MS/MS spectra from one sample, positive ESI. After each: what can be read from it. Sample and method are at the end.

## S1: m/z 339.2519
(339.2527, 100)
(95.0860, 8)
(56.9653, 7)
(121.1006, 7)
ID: Fragment formulas: 121.1006 C9H13+, 95.0860 C7H11+. Tentative composition C20H35O4+. Estimated probability 0.61. RT 5.3 min.
Candidates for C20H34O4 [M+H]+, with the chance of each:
CC(=CC(=O)O)CCC1(C)C(C)CCC2(C)C1CCC(O)C2(C)O: 12%
none of these: 88%

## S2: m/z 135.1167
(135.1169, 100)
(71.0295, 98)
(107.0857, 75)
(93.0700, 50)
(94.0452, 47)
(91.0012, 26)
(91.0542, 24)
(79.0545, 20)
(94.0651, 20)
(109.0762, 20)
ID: Losses from the precursor: C2H4 to 107.0857, C3H6 to 93.0700, C4H8 to 79.0545. Assigned ions: 107.0857 C8H11+, 93.0700 C7H9+, 91.0542 C7H7+, 79.0545 C6H7+. Ion formula C10H15+; adduct and structure open. RT 5.3 min.

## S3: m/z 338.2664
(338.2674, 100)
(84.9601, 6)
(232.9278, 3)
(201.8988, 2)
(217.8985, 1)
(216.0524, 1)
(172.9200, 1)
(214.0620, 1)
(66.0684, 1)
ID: Tentative composition C18H37NNaO3+. Another ion of the same compound would help confirm this. RT 5.3 min.

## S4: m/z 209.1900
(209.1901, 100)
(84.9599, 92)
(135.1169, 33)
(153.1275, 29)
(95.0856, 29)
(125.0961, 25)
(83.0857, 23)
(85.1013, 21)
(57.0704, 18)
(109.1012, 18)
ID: Losses from the precursor: C4H8 to 153.1275. Fragments: 153.1275 C10H17O+, 135.1169 C10H15+, 95.0856 C7H11+. Ion formula C14H25O+; adduct and structure open. Estimated probability 0.97. RT 5.3 min.
Candidates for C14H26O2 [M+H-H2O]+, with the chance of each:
2,4,7,9-Tetramethyl-5-decyne-4,7-diol, CC(C)CC(C)(O)C#CC(C)(O)CC(C)C: 30%
none of these: 70%

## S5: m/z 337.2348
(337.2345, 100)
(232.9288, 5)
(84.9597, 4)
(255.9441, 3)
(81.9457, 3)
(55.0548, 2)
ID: Tentative composition C18H34NaO4+. This scan alone may not settle the call. RT 5.3 min.

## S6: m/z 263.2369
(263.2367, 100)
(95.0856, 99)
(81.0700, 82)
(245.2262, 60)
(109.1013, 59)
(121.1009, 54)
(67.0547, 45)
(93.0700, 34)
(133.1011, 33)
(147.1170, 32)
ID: Losses from the precursor: H2O to 245.2262. Peaks explained: 95.0856 C7H11+, 81.0700 C6H9+. Ion formula C18H31O+; adduct and structure open. Likely class: Fatty Acyls. Estimated probability 1.00. RT 5.4 min.

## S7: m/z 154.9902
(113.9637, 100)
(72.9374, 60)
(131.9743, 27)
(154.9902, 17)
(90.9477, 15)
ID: Reads as inorganic or metal-containing ion. Estimated probability 0.80. RT 5.4 min.

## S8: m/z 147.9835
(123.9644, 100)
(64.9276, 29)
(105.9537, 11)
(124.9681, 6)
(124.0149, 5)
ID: Reads as inorganic or metal-containing ion. Estimated probability 0.80. RT 5.4 min.

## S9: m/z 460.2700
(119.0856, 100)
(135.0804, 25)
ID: Candidate ion formulas, none certain: C26H38NO6+, score 0.76. If C26H38NO6+: peaks explained: 135.0804 C9H11O+, 119.0856 C9H11+. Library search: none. RT 5.4 min.

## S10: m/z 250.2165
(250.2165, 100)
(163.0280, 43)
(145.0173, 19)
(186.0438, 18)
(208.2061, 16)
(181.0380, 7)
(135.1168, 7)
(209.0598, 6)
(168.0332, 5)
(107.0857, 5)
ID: Losses from the precursor: C2H2O to 208.2061. Ion formula C16H28NO+; adduct and structure open. Another ion of the same compound would help confirm this. RT 5.4 min.

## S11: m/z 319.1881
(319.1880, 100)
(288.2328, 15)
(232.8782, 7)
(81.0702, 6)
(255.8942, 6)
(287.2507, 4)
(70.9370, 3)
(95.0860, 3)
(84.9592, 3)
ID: Tentative composition C17H28NaO4+. Another ion of the same compound would help confirm this. RT 5.4 min.

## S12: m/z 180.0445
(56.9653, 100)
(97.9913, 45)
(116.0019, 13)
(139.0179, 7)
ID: Likely calcium adduct ion: CaC6H10N3O+. Estimated probability 0.94. RT 5.4 min.

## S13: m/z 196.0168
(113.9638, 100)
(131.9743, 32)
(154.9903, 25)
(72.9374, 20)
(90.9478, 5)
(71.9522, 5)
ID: Reads as inorganic or metal-containing ion. Estimated probability 0.80. RT 5.4 min.

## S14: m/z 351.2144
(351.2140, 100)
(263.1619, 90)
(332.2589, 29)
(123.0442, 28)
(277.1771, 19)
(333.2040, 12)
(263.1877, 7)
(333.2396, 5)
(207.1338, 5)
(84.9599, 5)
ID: Losses from the precursor: H2O to 333.2040. Fragment formulas: 333.2040 C18H30NaO4+, 277.1771 C15H26NaO3+, 263.1619 C14H24NaO3+, 123.0442 C7H7O2+. C18H32NaO5+; most likely C18H32O5 as [M+Na]+. No structure assigned. Estimated probability 0.90. RT 5.4 min.

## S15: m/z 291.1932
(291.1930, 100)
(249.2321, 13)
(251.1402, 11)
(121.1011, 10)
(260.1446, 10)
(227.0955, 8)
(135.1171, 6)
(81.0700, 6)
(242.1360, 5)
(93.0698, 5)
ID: Assigned ions: 135.1171 C10H15+, 121.1011 C9H13+, 93.0698 C7H9+, 81.0700 C6H9+. Tentative composition C16H28NaO3+. RT 5.4 min.

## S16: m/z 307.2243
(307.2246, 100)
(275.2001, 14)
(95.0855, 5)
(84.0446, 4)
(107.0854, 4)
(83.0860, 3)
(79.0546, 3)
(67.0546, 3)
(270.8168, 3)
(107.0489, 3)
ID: Fragments with one fitting formula: 107.0854 C8H11+, 95.0855 C7H11+, 84.0446 C4H6NO+. Often a marker: 84.0446 (glutamate or glutamine fragment); isomers are possible. Formula: undetermined. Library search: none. RT 5.4 min.

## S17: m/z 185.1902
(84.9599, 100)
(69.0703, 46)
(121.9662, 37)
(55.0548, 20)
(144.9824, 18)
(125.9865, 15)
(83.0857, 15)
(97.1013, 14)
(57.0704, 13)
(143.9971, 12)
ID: Assigned ions: 69.0703 C5H9+, 55.0548 C4H7+. Tentative composition C12H25O+. Much of the strong signal is not assigned to this ion. RT 5.4 min.

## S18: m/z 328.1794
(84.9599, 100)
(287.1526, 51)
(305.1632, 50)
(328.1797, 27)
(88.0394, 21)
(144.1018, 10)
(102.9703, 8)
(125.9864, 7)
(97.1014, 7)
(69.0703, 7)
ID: Fragments with one fitting formula: 144.1018 C7H14NO2+, 97.1014 C7H13+, 88.0394 C3H6NO2+. Formula: undetermined. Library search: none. RT 5.4 min.

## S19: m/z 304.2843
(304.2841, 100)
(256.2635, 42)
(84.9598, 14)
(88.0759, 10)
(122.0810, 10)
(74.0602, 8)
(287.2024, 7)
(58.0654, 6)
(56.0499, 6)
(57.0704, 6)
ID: Fragments: 256.2635 C16H34NO+, 122.0810 C4H12NO3+, 88.0759 C4H10NO+. Tentatively N,N-bis(2-hydroxyethyl)tridecan-1-amine oxide, CCCCCCCCCCCCC[N+]([O-])(CCO)CCO or a related isomer (C17H37NO3, [M+H]+). Likely class: Organonitrogen compounds. Estimated probability 0.52. RT 5.4 min.
Candidates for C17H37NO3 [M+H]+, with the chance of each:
N,N-bis(2-hydroxyethyl)tridecan-1-amine oxide, CCCCCCCCCCCCC[N+]([O-])(CCO)CCO: 52%
none of these: 48%

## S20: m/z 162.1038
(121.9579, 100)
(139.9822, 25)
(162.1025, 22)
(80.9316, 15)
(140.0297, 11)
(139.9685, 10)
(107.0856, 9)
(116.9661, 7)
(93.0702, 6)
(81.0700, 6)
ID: Fragments with one fitting formula: 107.0856 C8H11+, 93.0702 C7H9+, 81.0700 C6H9+. Formula: undetermined. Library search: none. RT 5.4 min.

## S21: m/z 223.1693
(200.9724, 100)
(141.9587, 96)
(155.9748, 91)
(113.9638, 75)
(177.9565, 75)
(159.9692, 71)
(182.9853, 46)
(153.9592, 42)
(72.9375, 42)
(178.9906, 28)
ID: Tentative composition C14H23O2+. This scan alone may not settle the call. Much of the strong signal is not assigned to this ion. RT 5.4 min.

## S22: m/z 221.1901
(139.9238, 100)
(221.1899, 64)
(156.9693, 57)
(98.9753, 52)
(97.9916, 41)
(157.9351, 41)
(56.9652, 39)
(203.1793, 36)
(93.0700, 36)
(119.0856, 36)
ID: Losses from the precursor: H2O to 203.1793. Main product ions: 203.1793 C15H23+, 119.0856 C9H11+, 93.0700 C7H9+. Tentative composition C15H25O+. Much of the strong signal is not assigned to this ion. RT 5.5 min.

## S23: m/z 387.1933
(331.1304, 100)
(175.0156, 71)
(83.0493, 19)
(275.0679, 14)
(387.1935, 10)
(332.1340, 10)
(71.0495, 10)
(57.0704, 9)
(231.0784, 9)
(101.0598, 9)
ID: Losses from the precursor: C4H8 to 331.1304. Main product ions: 331.1304 C17H19N2O5+, 83.0493 C5H7O+. Tentative composition C21H27N2O5+. Estimated probability 0.75. RT 5.5 min.

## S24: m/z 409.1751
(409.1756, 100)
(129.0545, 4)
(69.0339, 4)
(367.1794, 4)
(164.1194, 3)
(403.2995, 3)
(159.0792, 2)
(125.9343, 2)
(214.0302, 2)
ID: Tentative composition C21H26N2NaO5+. Another ion of the same compound would help confirm this. RT 5.5 min.

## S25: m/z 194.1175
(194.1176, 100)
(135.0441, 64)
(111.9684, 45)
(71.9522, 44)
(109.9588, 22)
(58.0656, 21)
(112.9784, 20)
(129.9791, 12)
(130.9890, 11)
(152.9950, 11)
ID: Losses from the precursor: C3H9N to 135.0441. Main product ions: 135.0441 C8H7O2+, 58.0656 C3H8N+. C11H16NO2+; most likely C11H16NO2 as [M]+. No structure assigned. RT 5.5 min.

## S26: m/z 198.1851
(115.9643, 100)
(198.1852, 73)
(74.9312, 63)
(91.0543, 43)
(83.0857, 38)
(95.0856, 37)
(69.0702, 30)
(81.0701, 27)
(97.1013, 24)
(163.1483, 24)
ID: Losses from the precursor: H2O + NH3 to 163.1483. Fragments: 97.1013 C7H13+, 95.0856 C7H11+, 91.0543 C7H7+, 83.0857 C6H11+, 81.0701 C6H9+, 69.0702 C5H9+. Tentative composition C12H24NO+. Estimated probability 0.50. RT 5.5 min.

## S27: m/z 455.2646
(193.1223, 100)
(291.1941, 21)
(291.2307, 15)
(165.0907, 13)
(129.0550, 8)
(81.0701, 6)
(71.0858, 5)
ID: Fragments with one fitting formula: 129.0550 C6H9O3+, 81.0701 C6H9+. Candidate ion formulas, none certain: C25H35N4O4+, score 0.30. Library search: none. RT 5.5 min.

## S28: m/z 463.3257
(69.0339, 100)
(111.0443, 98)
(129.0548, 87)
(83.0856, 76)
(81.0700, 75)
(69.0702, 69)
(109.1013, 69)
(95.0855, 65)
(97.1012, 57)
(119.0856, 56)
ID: Fragments: 129.0548 C6H9O3+, 111.0443 C6H7O2+, 69.0339 C4H5O+. C24H47O8+; most likely C24H46O8 as [M+H]+. No structure assigned. Likely class: Fatty Acyls. Estimated probability 0.78. RT 5.5 min.
Candidates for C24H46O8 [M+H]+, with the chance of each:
CCCCCCCCC1OC1CCCCCCCC(=O)OCC(O)C(O)C(O)C(O)CO: 9%
CCCCCCCCC(O)C(O)CCCCCCCC(=O)OCC(O)C1OCC(O)C1O (in silico): 7%
none of these: 84%

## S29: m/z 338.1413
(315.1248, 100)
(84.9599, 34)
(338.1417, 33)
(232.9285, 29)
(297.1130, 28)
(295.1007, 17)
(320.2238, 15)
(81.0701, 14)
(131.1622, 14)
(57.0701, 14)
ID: Fragments with one fitting formula: 81.0701 C6H9+, 57.0701 C4H9+. Formula: undetermined. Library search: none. RT 5.5 min.

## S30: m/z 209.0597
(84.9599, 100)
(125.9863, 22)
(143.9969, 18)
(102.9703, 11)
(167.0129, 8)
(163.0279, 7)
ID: Likely calcium adduct ion: CaC8H13N2O2+. Estimated probability 0.62. RT 5.5 min.

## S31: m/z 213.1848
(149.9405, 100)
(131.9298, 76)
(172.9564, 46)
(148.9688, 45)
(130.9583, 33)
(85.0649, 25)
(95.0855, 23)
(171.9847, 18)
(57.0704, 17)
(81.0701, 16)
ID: Assigned ions: 95.0855 C7H11+, 85.0649 C5H9O+, 57.0704 C4H9+. Tentative composition C13H25O2+. Much of the strong signal is not assigned to this ion. RT 5.6 min.

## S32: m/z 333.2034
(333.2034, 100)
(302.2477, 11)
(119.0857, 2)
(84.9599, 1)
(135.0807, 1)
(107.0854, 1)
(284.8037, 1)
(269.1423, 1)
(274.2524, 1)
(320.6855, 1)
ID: Ion formula C18H30NaO4+; adduct and structure open. Another ion of the same compound would help confirm this. RT 5.6 min.

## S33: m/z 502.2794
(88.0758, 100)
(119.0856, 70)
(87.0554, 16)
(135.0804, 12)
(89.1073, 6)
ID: Fragments with one fitting formula: 119.0856 C9H11+, 88.0758 C4H10NO+, 87.0554 C3H7N2O+. Formula: undetermined. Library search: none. RT 5.6 min.

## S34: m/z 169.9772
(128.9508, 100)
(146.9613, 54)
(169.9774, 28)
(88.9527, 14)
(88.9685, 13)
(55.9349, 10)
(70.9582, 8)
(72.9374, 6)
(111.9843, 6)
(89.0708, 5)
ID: Reads as inorganic or metal-containing ion. Estimated probability 0.80. RT 5.6 min.

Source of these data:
Species: Mus musculus
Mass spectrometer: Q Exactive
Treatment: sleep deprivation
Method: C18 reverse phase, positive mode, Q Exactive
Strain: C57BL/6N
Extract: methanol-water (4:1)
Material: serum
Project: ONR Primary - plasma
Keywords: sleep, GNPS, plasma, metabolomics
